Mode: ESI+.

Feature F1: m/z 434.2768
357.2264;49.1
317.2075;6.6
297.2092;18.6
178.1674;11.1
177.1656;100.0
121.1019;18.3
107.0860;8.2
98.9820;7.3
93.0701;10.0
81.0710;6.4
C21H40NO8+; most likely C21H36O8 as [M+NH4]+. No structure assigned. Some main peaks are unassigned, so the spectrum may be mixed. tR 5.9 min.

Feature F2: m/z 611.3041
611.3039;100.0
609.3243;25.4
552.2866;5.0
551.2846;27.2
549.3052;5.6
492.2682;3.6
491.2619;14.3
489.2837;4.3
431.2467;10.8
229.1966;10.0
Best ion formula, uncertain: C29H48NaO12+. This scan alone may not settle the call. Confidence 0.81. tR 5.9 min.
Fragment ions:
  m/z 611.3039 C29H48NaO12+ precursor
  m/z 549.3052 C28H46NaO9+ loss of CH2O3
  m/z 431.2467 C18H39O11+

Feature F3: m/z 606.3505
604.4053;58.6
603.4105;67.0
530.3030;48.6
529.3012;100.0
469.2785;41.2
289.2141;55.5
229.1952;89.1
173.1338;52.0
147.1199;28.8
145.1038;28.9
Best ion formula, uncertain: C29H52NO12+. This scan alone may not settle the call. tR 6.0 min.

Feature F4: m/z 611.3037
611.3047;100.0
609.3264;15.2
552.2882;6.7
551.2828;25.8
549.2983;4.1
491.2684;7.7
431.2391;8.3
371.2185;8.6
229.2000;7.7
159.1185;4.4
Best ion formula, uncertain: C29H48NaO12+. This scan alone may not settle the call. Confidence 0.81. tR 6.0 min.
Fragment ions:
  m/z 611.3047 C29H48NaO12+ precursor
  m/z 551.2828 C27H44NaO10+ loss of C2H4O2
  m/z 431.2391 C23H36NaO6+
  m/z 371.2185 C21H32NaO4+

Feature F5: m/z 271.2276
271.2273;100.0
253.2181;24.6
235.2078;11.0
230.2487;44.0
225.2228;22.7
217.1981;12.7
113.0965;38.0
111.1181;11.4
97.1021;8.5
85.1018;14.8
Ion formula C16H31O3+; adduct and structure open. This scan alone may not settle the call. tR 6.0 min.

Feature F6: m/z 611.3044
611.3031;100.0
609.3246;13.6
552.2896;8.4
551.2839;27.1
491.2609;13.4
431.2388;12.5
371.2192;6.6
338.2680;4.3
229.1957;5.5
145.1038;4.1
Best ion formula, uncertain: C29H48NaO12+. This scan alone may not settle the call. Confidence 0.76. tR 6.0 min.
Fragment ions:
  m/z 611.3031 C29H48NaO12+ precursor
  m/z 431.2388 C23H36NaO6+
  m/z 371.2192 C21H32NaO4+
  m/z 229.1957 C17H25+

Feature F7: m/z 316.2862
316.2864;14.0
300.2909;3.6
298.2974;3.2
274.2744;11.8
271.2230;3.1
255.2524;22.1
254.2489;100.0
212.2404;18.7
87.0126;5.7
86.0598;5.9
Ion formula C18H38NO3+; adduct and structure open. This scan alone may not settle the call. Confidence 0.90. tR 6.0 min.
Candidates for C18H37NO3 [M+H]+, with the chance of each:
  0.11 N-[2-(2-hydroxyethoxy)ethyl]tetradecanamide, CCCCCCCCCCCCCC(=O)NCCOCCO
  0.89 other
Fragment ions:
  m/z 316.2864 C18H38NO3+ precursor
  m/z 274.2744 C16H36NO2+ loss of C2H2O
  m/z 254.2489 C16H32NO+ loss of C2H6O2
  m/z 86.0598 C4H8NO+

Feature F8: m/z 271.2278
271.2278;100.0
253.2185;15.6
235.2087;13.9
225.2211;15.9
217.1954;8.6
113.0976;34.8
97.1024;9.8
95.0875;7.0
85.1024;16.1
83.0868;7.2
Ion formula C16H31O3+; adduct and structure open. This scan alone may not settle the call. tR 6.0 min.

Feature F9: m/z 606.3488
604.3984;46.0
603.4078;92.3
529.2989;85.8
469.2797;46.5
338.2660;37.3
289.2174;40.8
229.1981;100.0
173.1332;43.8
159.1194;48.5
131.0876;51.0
Best ion formula, uncertain: C29H52NO12+. This scan alone may not settle the call. tR 6.0 min.

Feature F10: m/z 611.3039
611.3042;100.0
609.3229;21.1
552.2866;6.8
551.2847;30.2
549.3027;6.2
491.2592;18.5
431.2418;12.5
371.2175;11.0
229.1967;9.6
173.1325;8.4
Best ion formula, uncertain: C29H48NaO12+. This scan alone may not settle the call. Confidence 0.82. tR 6.0 min.
Fragment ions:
  m/z 611.3042 C29H48NaO12+ precursor
  m/z 549.3027 C28H46NaO9+ loss of CH2O3
  m/z 491.2592 C25H40NaO8+
  m/z 431.2418 C23H36NaO6+
  m/z 371.2175 C21H32NaO4+
  m/z 173.1325 C13H17+

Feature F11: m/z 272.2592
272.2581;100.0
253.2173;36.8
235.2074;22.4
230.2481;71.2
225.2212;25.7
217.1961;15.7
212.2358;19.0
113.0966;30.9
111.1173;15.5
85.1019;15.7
Ion formula C16H34NO2+; adduct and structure open. This scan alone may not settle the call. Confidence 0.96. tR 6.0 min.
Fragment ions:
  m/z 272.2581 C16H34NO2+ precursor
  m/z 230.2481 C14H32NO+ loss of C2H2O
  m/z 225.2212 C15H29O+ loss of CH5NO
  m/z 212.2358 C14H30N+ loss of C2H4O2
  m/z 113.0966 C7H13O+
  m/z 111.1173 C8H15+
  m/z 85.1019 C6H13+

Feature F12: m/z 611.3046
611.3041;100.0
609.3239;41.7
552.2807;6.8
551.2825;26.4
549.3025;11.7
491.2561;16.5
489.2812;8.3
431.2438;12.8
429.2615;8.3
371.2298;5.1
Best ion formula, uncertain: C29H48NaO12+. This scan alone may not settle the call. tR 5.9 min.

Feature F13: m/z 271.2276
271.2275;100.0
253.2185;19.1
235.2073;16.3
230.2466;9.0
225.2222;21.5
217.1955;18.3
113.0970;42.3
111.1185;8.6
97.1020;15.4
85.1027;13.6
Ion formula C16H31O3+; adduct and structure open. This scan alone may not settle the call. tR 6.0 min.

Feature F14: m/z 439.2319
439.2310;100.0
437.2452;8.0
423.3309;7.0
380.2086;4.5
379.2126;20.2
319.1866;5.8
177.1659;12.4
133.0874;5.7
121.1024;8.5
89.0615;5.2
Best ion formula, uncertain: C21H36NaO8+. This scan alone may not settle the call. tR 6.0 min.

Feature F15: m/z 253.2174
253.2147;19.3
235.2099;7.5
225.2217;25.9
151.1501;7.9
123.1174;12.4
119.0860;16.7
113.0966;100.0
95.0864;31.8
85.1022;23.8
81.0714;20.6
Best ion formula, uncertain: C16H29O2+. Confidence 0.58. tR 6.0 min.
Fragment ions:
  m/z 253.2147 C16H29O2+ precursor
  m/z 225.2217 C15H29O+ loss of CO
  m/z 123.1174 C9H15+
  m/z 119.0860 C9H11+
  m/z 113.0966 C7H13O+

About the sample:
Species: Homo sapiens
Mass spectrometer: maXis impact HD
Sample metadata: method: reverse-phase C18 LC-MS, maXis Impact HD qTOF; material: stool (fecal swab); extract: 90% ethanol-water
Dataset: American Gut Phase 1 - Metabolomics
Accession: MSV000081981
